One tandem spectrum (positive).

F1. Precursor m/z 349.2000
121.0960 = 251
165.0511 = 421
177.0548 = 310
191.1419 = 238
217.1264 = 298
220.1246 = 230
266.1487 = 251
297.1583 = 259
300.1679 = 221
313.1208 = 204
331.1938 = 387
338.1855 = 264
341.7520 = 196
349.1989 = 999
Best ion formula, uncertain: C20H29O5+. Much of the strong signal is not assigned to this ion. Eluted at 3.1 min.

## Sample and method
Species: Rosmarinus officinalis
Instrument: Maxis II qTOF
Sample: setting: plant zone 6; material: leaf; method: Maxis II qTOF
Title: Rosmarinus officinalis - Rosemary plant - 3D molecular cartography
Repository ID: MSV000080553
